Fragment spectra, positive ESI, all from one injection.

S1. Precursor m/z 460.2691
119.0854 | 71 C9H11+; 135.0798 | 22 C9H11O+; 281.1372 | 12 C15H21O5+; 415.2105 | 100 C24H31O6+ (C2H7N lost); 460.2684 | 98 C26H38NO6+ precursor
-> Ion formula probably C26H38NO6+. Confidence 0.59. Retention 0.8 min.

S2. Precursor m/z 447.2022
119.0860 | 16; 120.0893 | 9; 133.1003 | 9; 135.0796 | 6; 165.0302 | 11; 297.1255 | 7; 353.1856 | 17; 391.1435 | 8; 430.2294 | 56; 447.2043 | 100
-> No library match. No confident formula. By mass alone: 133.1003 C10H13+, 119.0860 C9H11+. Retention 0.8 min.

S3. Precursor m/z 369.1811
83.0504 | 15; 175.0148 | 8; 227.0451 | 4 C12H7N2O3+; 257.0572 | 13; 313.1179 | 100 C17H17N2O4+ (C4H8 lost); 369.1818 | 54 C21H25N2O4+ precursor
-> Ion formula probably C21H25N2O4+. Confidence 0.73. Retention 0.8 min.

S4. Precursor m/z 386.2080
83.0495 | 7 C5H7O+; 175.0140 | 5 C6H8O4P+; 257.0559 | 11 C11H14O5P+; 313.1191 | 98 C15H22O5P+ (C4H11N lost); 369.1815 | 100 C19H30O5P+ (NH3 lost); 386.2081 | 12 C19H33NO5P+ precursor
-> Ion formula probably C19H33NO5P+. Confidence 0.57. Retention 0.8 min.

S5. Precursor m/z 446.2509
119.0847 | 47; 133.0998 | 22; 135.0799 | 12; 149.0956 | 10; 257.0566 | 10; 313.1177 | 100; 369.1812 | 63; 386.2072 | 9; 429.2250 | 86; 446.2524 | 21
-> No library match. No confident formula. Losses from the precursor: NH3 to 429.2250. By mass alone: 119.0847 C9H11+. Retention 0.8 min.

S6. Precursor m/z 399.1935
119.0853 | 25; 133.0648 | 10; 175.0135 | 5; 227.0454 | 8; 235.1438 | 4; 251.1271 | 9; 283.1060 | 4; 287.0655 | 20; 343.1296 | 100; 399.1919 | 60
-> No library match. No confident formula. Losses from the precursor: C4H8 to 343.1296. By mass alone: 119.0853 C9H11+. Retention 1.0 min.

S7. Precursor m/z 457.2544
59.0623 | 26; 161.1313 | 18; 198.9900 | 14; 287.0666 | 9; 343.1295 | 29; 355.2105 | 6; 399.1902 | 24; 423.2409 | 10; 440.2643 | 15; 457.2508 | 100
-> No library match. No confident formula. Retention 1.0 min.

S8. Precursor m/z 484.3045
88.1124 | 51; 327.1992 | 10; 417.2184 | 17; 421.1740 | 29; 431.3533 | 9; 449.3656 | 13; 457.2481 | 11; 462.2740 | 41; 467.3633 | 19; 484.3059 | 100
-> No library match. No confident formula. By mass alone: 88.1124 C5H14N+. Retention 1.0 min.

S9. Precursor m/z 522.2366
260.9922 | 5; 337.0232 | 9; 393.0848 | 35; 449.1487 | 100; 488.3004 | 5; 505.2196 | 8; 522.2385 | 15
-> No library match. Candidate ion formulas, none certain: C23H42NO8P2+ (81% of fragment height). Retention 1.0 min.

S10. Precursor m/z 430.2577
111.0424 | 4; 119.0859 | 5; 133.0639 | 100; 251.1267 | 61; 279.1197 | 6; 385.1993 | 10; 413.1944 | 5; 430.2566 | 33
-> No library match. No confident formula. Losses from the precursor: C2H7N to 385.1993. By mass alone: 119.0859 C9H11+. Retention 1.0 min.

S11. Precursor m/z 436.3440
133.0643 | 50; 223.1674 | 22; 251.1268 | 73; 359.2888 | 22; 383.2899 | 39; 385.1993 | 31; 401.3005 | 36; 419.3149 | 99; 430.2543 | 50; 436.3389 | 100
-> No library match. No confident formula. Retention 1.0 min.

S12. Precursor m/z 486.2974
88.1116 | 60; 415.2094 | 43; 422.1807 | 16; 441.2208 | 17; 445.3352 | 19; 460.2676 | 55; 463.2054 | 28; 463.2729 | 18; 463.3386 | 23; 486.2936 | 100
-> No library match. No confident formula. By mass alone: 88.1116 C5H14N+. Retention 1.0 min.

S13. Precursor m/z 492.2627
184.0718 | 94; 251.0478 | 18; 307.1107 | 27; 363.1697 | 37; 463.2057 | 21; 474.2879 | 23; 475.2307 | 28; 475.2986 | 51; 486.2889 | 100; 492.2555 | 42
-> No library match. No confident formula. Retention 1.0 min.

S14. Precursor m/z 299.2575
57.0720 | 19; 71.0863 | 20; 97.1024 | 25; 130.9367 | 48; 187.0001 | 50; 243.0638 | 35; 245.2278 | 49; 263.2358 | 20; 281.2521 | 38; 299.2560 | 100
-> Ion formula C18H35O3+; adduct and structure open. A better scan would help confirm this. Retention 1.0 min.

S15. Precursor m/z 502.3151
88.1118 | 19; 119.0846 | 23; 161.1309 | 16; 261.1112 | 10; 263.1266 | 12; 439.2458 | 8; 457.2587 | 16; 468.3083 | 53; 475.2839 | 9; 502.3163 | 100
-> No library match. Candidate ion formulas, none certain: C29H44NO6+ (75% of fragment height). If C29H44NO6+: fragment formulas: 457.2587 C27H37O6+, 439.2458 C27H35O5+, 263.1266 C15H19O4+, 261.1112 C15H17O4+, 161.1309 C12H17+, 119.0846 C9H11+. Losses from the precursor: C2H7N to 457.2587. Retention 1.1 min.

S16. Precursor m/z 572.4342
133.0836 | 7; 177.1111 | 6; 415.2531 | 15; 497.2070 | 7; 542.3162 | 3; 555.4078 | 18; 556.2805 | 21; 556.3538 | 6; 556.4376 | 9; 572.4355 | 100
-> Ion C28H62NO10+, likely [M+NH4]+ of C28H58O10; structure open. Retention 1.1 min.

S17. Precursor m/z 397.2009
101.0232 | 5 C4H5O3+; 107.0855 | 8 C8H11+; 119.0848 | 22 C9H11+; 133.0642 | 19 C9H9O+; 135.0796 | 38 C9H11O+; 149.0952 | 5 C10H13O+; 199.1108 | 7 C14H15O+; 207.1006 | 32 C12H15O3+; 263.1263 | 30 C15H19O4+; 397.1999 | 100 C24H29O5+ precursor
-> Ion formula probably C24H29O5+. Confidence 0.58. Retention 1.1 min.
Possible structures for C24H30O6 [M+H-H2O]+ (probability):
Dimethyldibenzylidene sorbitol, Cc1ccc(C2OC3COC(c4ccc(C)c(C)c4)OC3C(C(O)CO)O2)cc1C 10%
Cc1cc(C)cc(C2OC3COC(c4cc(C)cc(C)c4)OC3C(C(O)CO)O2)c1 3%
other 87%

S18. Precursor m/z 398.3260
85.0291 | 8 C4H5O2+; 119.0848 | 13 C9H11+; 133.0638 | 13 C9H9O+; 135.0796 | 29 C9H11O+; 136.0821 | 11; 207.1003 | 22 C12H15O3+; 208.1039 | 11; 263.1273 | 20; 264.1294 | 14; 398.3249 | 100 C23H44NO4+ precursor
-> Ion formula probably C23H44NO4+. Confidence 0.57. Retention 1.1 min.

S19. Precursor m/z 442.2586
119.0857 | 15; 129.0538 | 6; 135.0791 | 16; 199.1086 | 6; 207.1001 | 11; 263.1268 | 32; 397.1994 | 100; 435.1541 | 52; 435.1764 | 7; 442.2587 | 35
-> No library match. No confident formula. Losses from the precursor: C2H7N to 397.1994. By mass alone: 119.0857 C9H11+. Retention 1.2 min.

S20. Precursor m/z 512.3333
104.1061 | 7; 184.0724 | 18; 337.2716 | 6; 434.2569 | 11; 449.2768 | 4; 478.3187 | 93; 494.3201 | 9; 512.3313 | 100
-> Ion formula probably C24H51NO8P+. A better scan would help confirm this. Retention 1.2 min.

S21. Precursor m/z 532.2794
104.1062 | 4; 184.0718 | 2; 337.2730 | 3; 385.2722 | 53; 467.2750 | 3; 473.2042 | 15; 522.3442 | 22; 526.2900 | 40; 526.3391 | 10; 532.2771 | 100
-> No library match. No confident formula. Losses from the precursor: C3H9N to 473.2042. By mass alone: 104.1062 C5H14NO+. Retention 1.2 min.

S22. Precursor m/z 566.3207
104.1071 | 1; 146.9805 | 5 C2H5NaO4P+; 361.2724 | 2; 383.2549 | 4; 499.2210 | 5; 507.2471 | 33 C25H41NaO7P+ (C3H9N lost); 558.2934 | 18; 566.3213 | 100 C28H50NNaO7P+ precursor
-> Ion C28H50NNaO7P+, likely [M+Na]+ of C28H50NO7P; structure open. Likely class: Glycerophospholipids. Confidence 0.98. Retention 1.2 min.

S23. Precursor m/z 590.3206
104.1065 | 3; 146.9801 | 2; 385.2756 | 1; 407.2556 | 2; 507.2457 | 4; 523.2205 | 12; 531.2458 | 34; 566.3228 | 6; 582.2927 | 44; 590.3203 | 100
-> Ion formula C30H50NNaO7P+; adduct and structure open. Retention 1.2 min.

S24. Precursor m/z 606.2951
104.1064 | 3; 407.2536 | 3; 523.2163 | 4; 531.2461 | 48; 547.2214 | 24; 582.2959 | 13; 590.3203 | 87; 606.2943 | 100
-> Ion formula probably C30H50KNO7P+. Another ion of the same compound would help confirm this. Retention 1.2 min.

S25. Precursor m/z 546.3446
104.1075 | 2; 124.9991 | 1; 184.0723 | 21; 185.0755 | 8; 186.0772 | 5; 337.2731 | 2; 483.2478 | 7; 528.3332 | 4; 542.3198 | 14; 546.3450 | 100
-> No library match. No confident formula. Losses from the precursor: H2O to 528.3332. By mass alone: 104.1075 C5H14NO+. Retention 1.2 min.

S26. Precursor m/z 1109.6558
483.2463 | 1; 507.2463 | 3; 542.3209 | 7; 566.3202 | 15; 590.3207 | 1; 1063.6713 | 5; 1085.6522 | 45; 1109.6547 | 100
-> Ion formula C56H100N2NaO14P2+; adduct and structure open. Another ion of the same compound would help confirm this. Retention 1.2 min.

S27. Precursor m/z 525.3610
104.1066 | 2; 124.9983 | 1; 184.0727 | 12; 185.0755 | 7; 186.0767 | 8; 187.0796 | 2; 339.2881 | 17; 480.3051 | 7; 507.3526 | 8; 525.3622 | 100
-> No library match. No confident formula. Losses from the precursor: H2O to 507.3526, C2H7N to 480.3051. By mass alone: 104.1066 C5H14NO+. Retention 1.7 min.

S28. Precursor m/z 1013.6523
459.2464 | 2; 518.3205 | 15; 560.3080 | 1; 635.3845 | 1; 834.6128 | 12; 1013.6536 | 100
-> Ion formula probably C48H100N2NaO14P2+. A better scan would help confirm this. Confidence 0.72. Retention 1.7 min.

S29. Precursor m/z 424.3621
89.0601 | 13; 133.0854 | 22; 177.1114 | 5; 239.1484 | 100 C10H23O6+; 407.3357 | 41 C22H47O6+ (NH3 lost); 424.3626 | 64 C22H50NO6+ precursor
-> [M+NH4]+ of C22H46O6; probably Laureth-5, CCCCCCCCCCCCOCCOCCOCCOCCOCCO or a near isomer. Likely class: Organooxygen compounds. Confidence 0.78. Retention 1.8 min.
Possible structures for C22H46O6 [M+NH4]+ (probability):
Laureth-5, CCCCCCCCCCCCOCCOCCOCCOCCOCCO 78%
CCCCCCCCCCC(C)OCCOCCOCCOCCOCCO 4%
other 18%

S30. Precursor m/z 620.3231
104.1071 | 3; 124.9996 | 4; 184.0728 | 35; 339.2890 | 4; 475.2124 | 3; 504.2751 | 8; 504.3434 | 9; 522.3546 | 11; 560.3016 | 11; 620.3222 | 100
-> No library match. No confident formula. Losses from the precursor: C2H4O2 to 560.3016. By mass alone: 104.1071 C5H14NO+. Retention 1.8 min.

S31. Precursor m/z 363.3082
89.0602 | 13; 133.0855 | 21; 177.1122 | 9; 195.1217 | 100 C8H19O5+; 251.0419 | 13; 313.1440 | 9; 321.2279 | 28; 339.2439 | 12; 346.0154 | 10; 363.3132 | 21 C20H43O5+ precursor
-> Ion formula probably C20H43O5+. Another ion of the same compound would help confirm this. Confidence 0.54. Retention 1.8 min.

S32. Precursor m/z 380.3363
89.0600 | 14; 133.0851 | 20; 151.0957 | 3; 177.1110 | 4; 195.1218 | 100 C8H19O5+; 338.2091 | 3; 363.3102 | 46 C20H43O5+ (NH3 lost); 380.3366 | 20 C20H46NO5+ precursor
-> [M+NH4]+ of C20H42O5; probably 3,6,9,12-Tetraoxatetracosan-1-ol, CCCCCCCCCCCCOCCOCCOCCOCCO or a near isomer. Likely class: Organooxygen compounds. Confidence 0.79. Retention 1.8 min.
Possible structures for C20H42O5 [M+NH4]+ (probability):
3,6,9,12-Tetraoxatetracosan-1-ol, CCCCCCCCCCCCOCCOCCOCCOCCO 79%
2-[2-[2-[2-(3-methylundecoxy)ethoxy]ethoxy]ethoxy]ethanol, CCCCCCCCC(C)CCOCCOCCOCCOCCO 4%
other 17%

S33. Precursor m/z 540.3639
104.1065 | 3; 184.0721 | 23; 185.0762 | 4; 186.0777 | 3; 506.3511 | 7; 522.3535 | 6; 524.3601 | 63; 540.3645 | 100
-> Ion C26H55NO8P+, likely [M+H]+ of C26H54NO8P; structure open. Retention 1.9 min.

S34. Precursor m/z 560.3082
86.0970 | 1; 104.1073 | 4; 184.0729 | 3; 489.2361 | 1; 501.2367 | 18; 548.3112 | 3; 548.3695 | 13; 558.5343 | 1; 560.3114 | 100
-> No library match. No confident formula. Losses from the precursor: C3H9N to 501.2367. By mass alone: 104.1073 C5H14NO+. Possible markers: 104.1073 (choline). Retention 1.9 min.

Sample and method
Sample origin: Mus musculus
Preparation in this study: Plasma from 10-month-old offspring analysed by untargeted QTOF LC-MS; pooled plasma, experiment pool and lipid standard runs included.
Study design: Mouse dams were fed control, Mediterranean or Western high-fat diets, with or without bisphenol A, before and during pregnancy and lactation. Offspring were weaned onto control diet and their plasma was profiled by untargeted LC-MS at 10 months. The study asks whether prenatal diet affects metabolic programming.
Sample metadata: material: plasma; time: 10 months; treatment: maternal control diet plus BPA
Dataset: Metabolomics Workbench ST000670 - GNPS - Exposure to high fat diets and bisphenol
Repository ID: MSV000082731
